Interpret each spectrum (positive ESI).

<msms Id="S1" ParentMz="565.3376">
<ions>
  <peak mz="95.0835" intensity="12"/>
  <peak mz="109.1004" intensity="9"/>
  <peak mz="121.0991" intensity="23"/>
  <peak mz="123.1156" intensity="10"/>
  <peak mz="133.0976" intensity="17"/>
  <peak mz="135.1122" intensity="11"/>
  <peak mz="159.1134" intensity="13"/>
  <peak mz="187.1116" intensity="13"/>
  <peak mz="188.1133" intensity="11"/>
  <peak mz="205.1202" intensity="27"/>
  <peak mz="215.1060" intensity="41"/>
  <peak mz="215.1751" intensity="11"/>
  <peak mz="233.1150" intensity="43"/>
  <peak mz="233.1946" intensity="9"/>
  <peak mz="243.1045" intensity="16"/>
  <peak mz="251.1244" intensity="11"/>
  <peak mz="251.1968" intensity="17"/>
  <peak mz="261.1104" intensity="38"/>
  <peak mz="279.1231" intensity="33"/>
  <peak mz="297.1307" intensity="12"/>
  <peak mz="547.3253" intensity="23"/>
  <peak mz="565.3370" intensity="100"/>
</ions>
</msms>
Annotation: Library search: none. No confident formula. Low-mass fragments fit 123.1156 C9H15+, 109.1004 C8H13+. RT = 303 s

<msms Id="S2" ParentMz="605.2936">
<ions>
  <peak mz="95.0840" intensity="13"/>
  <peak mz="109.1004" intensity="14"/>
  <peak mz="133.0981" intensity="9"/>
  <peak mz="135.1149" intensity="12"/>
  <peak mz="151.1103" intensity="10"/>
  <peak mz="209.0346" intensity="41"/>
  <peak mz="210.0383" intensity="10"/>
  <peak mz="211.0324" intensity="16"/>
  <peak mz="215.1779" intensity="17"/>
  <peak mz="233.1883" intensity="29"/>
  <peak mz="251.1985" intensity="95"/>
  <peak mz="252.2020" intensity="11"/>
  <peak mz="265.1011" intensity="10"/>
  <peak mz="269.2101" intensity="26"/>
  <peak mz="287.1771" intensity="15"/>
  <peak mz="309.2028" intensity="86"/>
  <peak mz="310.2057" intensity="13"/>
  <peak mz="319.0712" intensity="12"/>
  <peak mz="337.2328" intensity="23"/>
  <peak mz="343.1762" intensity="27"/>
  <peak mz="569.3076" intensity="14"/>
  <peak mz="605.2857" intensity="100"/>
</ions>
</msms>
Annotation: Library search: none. No confident formula. Low-mass fragments fit 135.1149 C10H15+, 109.1004 C8H13+, 95.0840 C7H11+. RT = 399 s

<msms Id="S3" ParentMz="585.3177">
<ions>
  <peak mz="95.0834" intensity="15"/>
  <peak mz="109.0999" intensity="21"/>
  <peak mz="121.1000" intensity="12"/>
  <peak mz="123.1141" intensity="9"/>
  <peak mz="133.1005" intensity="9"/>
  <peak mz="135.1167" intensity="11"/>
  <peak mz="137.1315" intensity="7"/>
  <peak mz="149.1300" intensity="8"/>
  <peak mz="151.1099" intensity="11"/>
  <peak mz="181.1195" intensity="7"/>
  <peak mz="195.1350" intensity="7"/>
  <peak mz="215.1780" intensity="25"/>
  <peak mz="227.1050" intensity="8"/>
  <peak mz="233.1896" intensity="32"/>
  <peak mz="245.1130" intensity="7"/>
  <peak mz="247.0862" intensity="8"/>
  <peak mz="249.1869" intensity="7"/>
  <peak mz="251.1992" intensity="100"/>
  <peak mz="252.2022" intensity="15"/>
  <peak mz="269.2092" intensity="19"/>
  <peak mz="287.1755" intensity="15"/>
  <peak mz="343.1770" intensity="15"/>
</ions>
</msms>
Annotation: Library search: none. No confident formula. Low-mass fragments fit 133.1005 C10H13+, 121.1000 C9H13+, 109.0999 C8H13+. RT = 373 s

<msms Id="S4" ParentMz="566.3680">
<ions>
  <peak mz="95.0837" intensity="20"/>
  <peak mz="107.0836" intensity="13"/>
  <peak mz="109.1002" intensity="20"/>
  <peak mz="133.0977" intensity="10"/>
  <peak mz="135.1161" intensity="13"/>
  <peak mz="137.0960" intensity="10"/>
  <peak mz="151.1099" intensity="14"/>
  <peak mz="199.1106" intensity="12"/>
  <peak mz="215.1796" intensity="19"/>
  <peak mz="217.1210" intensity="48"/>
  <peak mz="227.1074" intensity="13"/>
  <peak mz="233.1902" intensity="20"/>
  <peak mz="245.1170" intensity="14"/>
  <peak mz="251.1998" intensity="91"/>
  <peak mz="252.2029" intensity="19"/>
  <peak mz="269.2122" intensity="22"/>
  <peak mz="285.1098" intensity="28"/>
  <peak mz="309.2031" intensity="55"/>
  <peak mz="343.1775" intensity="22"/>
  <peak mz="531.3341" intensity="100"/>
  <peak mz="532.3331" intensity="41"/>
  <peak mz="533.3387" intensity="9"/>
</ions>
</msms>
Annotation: Tentative composition C31H52NO8+. Another ion of the same compound would help confirm this. RT = 369 s

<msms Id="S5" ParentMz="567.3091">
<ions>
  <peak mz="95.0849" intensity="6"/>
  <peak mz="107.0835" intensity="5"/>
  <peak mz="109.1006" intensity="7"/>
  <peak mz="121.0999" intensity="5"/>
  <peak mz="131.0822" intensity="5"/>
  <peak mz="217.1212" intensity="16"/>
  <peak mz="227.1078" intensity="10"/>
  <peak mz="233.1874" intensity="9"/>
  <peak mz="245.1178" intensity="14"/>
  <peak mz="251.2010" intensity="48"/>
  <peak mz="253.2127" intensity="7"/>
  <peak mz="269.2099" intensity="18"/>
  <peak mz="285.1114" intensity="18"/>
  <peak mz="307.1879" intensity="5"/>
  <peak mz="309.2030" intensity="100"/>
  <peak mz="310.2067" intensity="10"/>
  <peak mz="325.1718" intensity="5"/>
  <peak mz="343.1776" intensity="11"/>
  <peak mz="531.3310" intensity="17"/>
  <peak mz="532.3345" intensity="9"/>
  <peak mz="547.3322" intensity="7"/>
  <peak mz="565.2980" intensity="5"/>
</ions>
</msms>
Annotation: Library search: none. No confident formula. Low-mass fragments fit 109.1006 C8H13+, 95.0849 C7H11+. RT = 374 s

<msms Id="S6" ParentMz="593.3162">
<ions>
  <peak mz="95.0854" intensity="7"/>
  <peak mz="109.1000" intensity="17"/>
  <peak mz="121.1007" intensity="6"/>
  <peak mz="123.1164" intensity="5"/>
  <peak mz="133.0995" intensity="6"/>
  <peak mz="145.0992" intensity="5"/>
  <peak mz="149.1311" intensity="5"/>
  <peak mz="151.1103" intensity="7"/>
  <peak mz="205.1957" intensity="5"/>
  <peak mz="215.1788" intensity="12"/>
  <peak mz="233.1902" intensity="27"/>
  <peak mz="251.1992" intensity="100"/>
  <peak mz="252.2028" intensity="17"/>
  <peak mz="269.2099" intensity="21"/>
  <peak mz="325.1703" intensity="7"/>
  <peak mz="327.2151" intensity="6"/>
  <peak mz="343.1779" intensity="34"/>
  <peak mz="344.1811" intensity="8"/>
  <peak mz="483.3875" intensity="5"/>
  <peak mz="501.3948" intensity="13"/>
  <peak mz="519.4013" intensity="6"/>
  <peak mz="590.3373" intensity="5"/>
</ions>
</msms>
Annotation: Tentative composition C28H49O13+. RT = 363 s

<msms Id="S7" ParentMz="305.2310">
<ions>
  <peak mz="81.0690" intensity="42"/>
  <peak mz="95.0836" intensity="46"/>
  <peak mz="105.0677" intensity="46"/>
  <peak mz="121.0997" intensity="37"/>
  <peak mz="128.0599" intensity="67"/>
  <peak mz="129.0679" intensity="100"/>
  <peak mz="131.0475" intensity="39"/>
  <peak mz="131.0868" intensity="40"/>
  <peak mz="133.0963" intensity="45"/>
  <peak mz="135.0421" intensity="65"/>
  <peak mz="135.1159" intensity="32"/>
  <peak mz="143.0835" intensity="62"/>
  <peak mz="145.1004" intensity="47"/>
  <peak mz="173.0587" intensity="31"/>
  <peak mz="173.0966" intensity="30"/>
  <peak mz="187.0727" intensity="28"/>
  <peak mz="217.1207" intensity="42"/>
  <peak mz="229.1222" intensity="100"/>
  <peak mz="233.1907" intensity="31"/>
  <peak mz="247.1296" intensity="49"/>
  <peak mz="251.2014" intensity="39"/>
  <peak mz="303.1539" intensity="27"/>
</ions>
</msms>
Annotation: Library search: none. No confident formula. Low-mass fragments fit 81.0690 C6H9+. RT = 310 s

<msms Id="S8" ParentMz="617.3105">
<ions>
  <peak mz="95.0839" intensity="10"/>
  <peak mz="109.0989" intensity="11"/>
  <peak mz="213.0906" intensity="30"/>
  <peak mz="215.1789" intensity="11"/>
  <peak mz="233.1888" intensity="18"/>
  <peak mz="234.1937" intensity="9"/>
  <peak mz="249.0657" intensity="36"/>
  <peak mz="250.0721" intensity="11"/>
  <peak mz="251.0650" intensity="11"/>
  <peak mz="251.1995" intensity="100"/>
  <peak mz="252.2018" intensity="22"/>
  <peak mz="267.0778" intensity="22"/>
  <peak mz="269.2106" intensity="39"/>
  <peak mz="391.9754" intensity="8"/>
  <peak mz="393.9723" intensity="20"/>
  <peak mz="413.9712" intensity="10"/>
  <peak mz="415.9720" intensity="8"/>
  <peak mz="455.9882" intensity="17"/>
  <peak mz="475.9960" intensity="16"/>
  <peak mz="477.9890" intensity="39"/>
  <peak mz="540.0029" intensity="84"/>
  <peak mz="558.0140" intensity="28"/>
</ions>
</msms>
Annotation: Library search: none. No confident formula. Low-mass fragments fit 95.0839 C7H11+. RT = 332 s

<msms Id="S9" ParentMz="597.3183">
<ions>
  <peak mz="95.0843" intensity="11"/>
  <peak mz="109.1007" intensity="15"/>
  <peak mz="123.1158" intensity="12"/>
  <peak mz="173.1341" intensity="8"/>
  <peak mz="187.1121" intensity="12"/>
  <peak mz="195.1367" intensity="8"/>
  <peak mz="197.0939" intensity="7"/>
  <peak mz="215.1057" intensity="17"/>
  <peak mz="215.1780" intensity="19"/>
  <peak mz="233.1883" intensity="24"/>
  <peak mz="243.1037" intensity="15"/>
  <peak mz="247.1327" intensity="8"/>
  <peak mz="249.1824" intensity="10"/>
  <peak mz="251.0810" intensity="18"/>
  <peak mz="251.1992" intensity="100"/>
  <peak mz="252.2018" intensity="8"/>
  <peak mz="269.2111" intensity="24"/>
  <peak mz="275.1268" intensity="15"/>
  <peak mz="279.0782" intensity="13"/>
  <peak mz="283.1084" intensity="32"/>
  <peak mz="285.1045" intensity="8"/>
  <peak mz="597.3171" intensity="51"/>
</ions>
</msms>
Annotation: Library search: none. No confident formula. Low-mass fragments fit 123.1158 C9H15+, 109.1007 C8H13+, 95.0843 C7H11+. RT = 358 s

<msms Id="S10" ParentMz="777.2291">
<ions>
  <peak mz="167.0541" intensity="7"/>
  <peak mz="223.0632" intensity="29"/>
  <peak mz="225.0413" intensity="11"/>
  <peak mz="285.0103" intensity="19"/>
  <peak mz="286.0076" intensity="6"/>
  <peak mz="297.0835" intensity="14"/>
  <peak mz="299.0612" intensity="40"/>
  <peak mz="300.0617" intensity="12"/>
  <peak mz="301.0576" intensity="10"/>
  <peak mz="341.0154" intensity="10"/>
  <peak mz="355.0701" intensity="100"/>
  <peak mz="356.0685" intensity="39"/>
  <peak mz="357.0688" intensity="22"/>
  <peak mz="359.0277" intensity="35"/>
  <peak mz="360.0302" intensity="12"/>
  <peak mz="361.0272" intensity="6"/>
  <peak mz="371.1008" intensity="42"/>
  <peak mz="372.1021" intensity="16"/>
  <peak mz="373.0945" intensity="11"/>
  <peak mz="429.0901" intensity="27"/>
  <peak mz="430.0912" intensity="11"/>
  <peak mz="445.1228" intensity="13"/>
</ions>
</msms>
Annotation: Reads as siloxane background ion. RT = 629 s

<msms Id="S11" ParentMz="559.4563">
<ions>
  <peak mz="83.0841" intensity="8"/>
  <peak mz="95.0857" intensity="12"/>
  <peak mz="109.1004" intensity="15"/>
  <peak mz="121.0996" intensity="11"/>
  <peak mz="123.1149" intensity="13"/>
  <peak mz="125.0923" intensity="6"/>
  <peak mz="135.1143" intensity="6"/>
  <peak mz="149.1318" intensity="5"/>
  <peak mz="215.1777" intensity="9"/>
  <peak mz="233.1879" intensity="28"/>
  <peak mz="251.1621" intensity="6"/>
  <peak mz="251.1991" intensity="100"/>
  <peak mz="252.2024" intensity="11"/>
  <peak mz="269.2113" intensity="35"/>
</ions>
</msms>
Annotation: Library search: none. No confident formula. Low-mass fragments fit 123.1149 C9H15+, 121.0996 C9H13+, 109.1004 C8H13+. RT = 472 s

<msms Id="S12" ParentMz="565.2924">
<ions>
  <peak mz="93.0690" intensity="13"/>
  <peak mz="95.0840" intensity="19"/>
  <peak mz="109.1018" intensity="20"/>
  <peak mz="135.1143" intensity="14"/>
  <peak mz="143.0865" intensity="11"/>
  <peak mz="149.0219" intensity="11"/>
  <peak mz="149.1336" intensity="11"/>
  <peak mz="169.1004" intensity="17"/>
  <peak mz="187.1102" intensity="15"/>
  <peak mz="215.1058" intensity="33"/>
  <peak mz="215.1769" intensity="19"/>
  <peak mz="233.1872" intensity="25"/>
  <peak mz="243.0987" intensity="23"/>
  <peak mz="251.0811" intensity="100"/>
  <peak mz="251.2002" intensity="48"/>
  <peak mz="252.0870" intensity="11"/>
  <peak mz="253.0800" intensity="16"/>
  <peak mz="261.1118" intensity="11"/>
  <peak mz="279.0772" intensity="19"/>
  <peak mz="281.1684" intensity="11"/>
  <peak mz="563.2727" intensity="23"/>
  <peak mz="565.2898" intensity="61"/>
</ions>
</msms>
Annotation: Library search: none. No confident formula. Low-mass fragments fit 169.1004 C13H13+, 95.0840 C7H11+, 93.0690 C7H9+. RT = 398 s

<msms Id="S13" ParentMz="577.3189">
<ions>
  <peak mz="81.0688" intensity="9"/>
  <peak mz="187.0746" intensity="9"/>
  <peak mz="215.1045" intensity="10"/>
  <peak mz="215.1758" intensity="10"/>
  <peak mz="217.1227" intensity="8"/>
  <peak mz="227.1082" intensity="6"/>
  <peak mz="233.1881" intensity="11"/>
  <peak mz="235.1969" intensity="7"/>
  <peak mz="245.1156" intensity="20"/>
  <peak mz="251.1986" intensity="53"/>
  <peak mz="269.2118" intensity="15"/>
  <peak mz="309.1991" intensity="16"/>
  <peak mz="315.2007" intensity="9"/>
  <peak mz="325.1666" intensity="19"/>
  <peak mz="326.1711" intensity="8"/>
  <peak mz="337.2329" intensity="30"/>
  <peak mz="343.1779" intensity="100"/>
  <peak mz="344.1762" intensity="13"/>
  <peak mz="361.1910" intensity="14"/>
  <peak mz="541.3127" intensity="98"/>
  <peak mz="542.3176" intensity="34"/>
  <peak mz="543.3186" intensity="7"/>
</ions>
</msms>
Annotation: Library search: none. No confident formula. Low-mass fragments fit 81.0688 C6H9+. RT = 400 s

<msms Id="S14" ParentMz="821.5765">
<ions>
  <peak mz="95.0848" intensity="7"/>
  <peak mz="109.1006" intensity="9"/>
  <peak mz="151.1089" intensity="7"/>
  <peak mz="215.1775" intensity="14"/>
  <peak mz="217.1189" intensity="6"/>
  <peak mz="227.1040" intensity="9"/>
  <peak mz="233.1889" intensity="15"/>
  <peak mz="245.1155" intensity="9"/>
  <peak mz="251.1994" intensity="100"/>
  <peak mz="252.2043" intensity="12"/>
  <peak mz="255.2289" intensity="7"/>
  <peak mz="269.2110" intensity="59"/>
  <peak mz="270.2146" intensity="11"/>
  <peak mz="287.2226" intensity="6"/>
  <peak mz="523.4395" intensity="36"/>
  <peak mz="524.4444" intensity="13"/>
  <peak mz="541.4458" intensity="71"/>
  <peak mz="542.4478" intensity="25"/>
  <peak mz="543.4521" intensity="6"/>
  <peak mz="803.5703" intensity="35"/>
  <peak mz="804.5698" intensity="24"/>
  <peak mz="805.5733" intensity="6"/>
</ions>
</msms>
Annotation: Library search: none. No confident formula. Low-mass fragments fit 109.1006 C8H13+, 95.0848 C7H11+. RT = 488 s

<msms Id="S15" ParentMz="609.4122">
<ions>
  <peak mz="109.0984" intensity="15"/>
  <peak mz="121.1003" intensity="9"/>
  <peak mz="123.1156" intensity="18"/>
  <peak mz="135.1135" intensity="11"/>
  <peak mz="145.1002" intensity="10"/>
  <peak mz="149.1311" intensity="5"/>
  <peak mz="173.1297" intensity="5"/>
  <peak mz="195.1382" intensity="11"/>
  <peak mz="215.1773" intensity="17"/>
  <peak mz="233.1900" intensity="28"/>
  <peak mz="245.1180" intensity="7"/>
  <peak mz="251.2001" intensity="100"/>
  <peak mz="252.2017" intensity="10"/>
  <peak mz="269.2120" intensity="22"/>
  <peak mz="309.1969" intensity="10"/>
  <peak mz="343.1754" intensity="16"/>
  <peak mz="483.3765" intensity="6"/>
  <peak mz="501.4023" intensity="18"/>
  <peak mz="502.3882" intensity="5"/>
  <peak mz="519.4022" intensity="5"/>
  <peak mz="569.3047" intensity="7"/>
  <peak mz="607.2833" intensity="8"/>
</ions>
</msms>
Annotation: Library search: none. No confident formula. Low-mass fragments fit 145.1002 C11H13+, 123.1156 C9H15+, 121.1003 C9H13+. RT = 408 s

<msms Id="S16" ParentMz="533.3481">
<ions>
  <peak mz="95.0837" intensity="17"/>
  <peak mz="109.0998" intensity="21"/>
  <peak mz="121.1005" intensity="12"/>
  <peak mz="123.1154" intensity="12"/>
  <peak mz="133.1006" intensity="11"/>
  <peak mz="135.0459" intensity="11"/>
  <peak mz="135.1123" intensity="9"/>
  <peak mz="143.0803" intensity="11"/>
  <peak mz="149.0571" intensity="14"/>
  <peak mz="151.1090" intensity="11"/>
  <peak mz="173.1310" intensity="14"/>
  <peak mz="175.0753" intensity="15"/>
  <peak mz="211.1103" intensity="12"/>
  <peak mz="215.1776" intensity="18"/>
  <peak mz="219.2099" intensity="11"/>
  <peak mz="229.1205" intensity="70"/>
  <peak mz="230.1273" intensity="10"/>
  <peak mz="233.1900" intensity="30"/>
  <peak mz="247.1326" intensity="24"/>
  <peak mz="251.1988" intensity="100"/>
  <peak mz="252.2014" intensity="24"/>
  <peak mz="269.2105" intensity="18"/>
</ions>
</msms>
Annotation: Tentative composition C31H49O7+. RT = 428 s

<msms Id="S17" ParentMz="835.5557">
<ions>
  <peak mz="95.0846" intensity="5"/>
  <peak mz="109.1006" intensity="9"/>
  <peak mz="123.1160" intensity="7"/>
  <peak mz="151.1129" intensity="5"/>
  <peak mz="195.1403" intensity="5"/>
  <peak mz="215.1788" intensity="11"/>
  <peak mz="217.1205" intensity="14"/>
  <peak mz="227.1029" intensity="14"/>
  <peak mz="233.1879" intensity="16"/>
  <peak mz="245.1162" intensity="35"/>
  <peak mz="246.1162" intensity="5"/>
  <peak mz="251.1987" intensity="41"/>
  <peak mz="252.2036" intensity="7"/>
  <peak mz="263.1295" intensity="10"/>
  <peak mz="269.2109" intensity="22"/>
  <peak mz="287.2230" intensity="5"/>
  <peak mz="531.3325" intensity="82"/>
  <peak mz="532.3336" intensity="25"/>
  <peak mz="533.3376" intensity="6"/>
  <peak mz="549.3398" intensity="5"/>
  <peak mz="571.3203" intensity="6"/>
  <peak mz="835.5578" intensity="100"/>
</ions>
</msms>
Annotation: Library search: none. No confident formula. Low-mass fragments fit 123.1160 C9H15+, 109.1006 C8H13+, 95.0846 C7H11+. RT = 371 s

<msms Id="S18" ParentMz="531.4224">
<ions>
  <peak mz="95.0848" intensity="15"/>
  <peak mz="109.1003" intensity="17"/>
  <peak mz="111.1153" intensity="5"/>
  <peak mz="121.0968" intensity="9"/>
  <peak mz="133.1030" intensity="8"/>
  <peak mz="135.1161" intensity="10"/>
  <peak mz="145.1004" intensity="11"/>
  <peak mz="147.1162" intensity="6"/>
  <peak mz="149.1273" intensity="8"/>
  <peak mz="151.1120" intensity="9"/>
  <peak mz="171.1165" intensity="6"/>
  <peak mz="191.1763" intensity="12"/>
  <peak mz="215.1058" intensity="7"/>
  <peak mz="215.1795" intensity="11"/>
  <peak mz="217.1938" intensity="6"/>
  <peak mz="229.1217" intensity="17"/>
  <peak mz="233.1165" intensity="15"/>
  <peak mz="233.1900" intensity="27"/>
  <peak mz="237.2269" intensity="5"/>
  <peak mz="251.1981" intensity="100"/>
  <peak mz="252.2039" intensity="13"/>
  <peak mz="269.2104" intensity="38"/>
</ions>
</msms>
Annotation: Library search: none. No confident formula. Low-mass fragments fit 145.1004 C11H13+, 109.1003 C8H13+, 95.0848 C7H11+. RT = 442 s

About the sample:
Source given for the study: food metagenome
MS platform: maXis
Run details: method: C18 reverse phase UHPLC, ESI positive, Bruker maXis impact HD; food category: food_source_plant; material: Candy_NFS; setting: solid material, frozen; extract: ethanol-water (19:1)
Project: GFOP - Food - Beverage - Data set 1
MassIVE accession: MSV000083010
